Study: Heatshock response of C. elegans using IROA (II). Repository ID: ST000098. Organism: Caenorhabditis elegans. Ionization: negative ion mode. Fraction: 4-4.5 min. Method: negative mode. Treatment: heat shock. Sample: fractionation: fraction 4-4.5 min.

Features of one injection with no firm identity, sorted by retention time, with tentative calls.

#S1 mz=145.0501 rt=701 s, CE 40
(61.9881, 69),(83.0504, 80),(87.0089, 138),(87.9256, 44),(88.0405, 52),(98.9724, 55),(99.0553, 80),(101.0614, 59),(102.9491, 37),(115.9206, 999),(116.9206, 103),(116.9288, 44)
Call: Composition C6H9O4-; not identified further. Some main peaks are unassigned, so the spectrum may be mixed. The spectrum may be mixed.

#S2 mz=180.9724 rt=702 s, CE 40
(68.9955, 626) [CF3- (C2HNaO4 lost)],(86.9866, 94) [CHFNaO2- (C2F2O2 lost)],(112.9856, 999) [C2F3O2- (CHNaO2 lost)],(178.8414, 130)
Call: Likely Trifluoroacetic acid, O=C(O)C(F)(F)F (C2HF3O2, [M-H+HCOONa]-). Class: Carboxylic acids and derivatives. Another ion of the same compound would help confirm this. The spectrum may be mixed.

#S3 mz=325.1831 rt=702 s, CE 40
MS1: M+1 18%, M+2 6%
(59.0138, 18) [C2H3O2-],(60.0045, 10),(61.9882, 20),(68.9954, 14),(78.9589, 12),(96.9606, 80),(149.1918, 12),(183.0113, 156) [C8H7O3S- (C10H22 lost)],(216.0094, 56),(268.0598, 15),(325.1834, 999) [C18H29O3S- (precursor)]
Call: Ion formula probably C18H29O3S-. Class: Benzene and substituted derivatives.

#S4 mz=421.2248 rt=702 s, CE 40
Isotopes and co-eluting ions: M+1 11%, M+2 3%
(61.9882, 43),(78.9592, 152),(80.9652, 999) [HO3S-],(82.9611, 40),(89.0247, 53) [C3H5O3-],(152.9953, 165)
Call: [M-H]- of C20H38O7S; probably Docusate, CCCCC(CC)COC(=O)CC(C(=O)OCC(CC)CCCC)S(=O)(=O)O or a near isomer. Class: Fatty Acyls.
Chance of each structure for C20H38O7S [M-H]-: 0.43 Docusate, CCCCC(CC)COC(=O)CC(C(=O)OCC(CC)CCCC)S(=O)(=O)O; 0.09 1,4-dioctoxy-1,4-dioxobutane-2-sulfonic acid, CCCCCCCCOC(=O)CC(C(=O)OCCCCCCCC)S(=O)(=O)O; 0.07 2,3-bis(2-ethylhexyl)-2-sulfobutanedioic acid, CCCCC(CC)CC(C(=O)O)C(CC(CC)CCCC)(C(=O)O)S(=O)(=O)O; 0.07 CC(COC(=O)CC(C(=O)OCC(C)CC(C)(C)C)S(=O)(=O)O)CC(C)(C)C; 0.04 2,3-bis(2-methylheptyl)-2-sulfobutanedioic acid, CCCCCC(C)CC(C(=O)O)C(CC(C)CCCCC)(C(=O)O)S(=O)(=O)O; 0.30 not listed

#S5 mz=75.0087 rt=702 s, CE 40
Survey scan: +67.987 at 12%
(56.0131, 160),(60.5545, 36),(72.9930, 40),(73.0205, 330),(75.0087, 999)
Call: Ion formula probably C2H3O3-.

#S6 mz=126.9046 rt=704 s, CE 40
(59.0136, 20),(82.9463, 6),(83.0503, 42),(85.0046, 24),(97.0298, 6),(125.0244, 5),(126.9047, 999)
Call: Formula: undetermined. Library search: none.

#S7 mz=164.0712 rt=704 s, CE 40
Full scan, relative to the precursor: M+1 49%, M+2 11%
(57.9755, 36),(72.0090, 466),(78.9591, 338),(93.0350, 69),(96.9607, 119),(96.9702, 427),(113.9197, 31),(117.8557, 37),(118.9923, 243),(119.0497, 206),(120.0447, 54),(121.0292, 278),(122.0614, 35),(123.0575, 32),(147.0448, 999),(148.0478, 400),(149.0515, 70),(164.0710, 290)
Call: Losses from the precursor: NH3 to 147.0448, CH3NO to 119.0497. Formula: undetermined. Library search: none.

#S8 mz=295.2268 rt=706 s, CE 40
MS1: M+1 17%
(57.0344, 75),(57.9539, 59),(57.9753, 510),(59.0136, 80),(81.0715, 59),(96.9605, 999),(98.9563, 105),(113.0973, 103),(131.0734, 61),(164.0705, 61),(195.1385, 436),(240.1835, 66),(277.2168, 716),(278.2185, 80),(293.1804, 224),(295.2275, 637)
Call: Composition C18H31O3-; not identified further.
